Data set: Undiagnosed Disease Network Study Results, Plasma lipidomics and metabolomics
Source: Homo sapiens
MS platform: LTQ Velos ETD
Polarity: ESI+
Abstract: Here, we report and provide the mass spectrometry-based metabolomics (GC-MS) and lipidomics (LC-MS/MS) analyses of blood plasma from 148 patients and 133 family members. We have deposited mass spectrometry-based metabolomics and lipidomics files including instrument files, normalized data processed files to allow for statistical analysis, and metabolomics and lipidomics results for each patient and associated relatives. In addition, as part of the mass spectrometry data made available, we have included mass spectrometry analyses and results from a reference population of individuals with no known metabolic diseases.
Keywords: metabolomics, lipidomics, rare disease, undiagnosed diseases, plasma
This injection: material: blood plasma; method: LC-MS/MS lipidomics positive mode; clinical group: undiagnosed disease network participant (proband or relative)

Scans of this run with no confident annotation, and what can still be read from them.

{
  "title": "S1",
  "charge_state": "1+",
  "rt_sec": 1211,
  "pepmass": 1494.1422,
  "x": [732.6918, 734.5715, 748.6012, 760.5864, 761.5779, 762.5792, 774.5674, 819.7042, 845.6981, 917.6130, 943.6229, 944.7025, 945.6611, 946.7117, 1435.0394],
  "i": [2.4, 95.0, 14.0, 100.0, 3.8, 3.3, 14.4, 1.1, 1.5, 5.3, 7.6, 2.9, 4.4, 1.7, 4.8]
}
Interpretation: Ion formula probably C80H164N2NaO16P2+. This ion alone may not settle the call. Some main peaks are unassigned, so the spectrum may be mixed.

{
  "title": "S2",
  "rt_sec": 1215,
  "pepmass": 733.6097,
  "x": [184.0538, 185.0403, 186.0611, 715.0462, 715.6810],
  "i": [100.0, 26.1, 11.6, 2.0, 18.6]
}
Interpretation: Ion formula probably C41H84N2O6P+. The selected precursor is its M+2 isotope peak.

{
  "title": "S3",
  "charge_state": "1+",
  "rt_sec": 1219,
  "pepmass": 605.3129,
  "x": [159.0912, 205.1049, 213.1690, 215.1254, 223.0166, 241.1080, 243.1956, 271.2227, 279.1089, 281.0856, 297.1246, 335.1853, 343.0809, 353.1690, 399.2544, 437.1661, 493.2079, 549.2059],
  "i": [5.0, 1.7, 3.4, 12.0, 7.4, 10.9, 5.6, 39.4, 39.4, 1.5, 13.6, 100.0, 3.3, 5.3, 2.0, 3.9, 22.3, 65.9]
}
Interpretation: The ion is C33H51O6P2+. A better scan would help confirm this.

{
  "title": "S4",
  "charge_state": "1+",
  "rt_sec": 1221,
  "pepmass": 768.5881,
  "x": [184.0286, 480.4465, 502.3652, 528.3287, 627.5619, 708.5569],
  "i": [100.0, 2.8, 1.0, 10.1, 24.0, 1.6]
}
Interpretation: Ion formula probably C44H83NO7P+.
Peak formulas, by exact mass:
  184.0286 = C8H9O3P+•

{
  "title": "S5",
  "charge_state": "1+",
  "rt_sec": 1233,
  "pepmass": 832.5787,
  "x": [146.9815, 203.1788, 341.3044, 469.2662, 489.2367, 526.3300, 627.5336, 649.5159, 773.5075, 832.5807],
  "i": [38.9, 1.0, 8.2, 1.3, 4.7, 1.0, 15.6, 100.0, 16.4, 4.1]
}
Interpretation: A weak lead: PC 38:4, C46H84NO8P, [M+Na]+.
Peak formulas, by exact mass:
  146.9815 = C2H5NaO4P+
  341.3044 = C21H41O3+
  489.2367 = C25H39NaO6P+
  627.5336 = C41H71O4+
  773.5075 = C43H75NaO8P+ (loss of C3H9N)
  832.5807 = C46H84NNaO8P+ precursor

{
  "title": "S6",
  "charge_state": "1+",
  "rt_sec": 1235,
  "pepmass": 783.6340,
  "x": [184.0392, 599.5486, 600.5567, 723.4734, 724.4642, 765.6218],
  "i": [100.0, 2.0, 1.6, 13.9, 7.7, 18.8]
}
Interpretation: Probably SM 40:3;O2, C45H87N2O6P, as [M+H]+. A better scan would help confirm this.
Peak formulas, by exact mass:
  184.0392 = C11H6NO2+

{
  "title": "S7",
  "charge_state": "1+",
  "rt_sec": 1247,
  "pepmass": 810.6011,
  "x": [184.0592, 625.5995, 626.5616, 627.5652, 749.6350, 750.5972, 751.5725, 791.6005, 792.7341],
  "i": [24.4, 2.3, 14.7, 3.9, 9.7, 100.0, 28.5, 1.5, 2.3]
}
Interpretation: Ion formula probably C46H85NO8P+.

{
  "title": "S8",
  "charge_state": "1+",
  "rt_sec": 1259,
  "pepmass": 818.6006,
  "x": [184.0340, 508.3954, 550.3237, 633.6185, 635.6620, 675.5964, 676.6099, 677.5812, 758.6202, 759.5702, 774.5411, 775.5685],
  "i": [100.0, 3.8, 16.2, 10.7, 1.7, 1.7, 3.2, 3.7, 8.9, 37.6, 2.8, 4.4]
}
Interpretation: Ion formula probably C48H85NO7P+. A better scan would help confirm this. Some main peaks are unassigned, so the spectrum may be mixed.
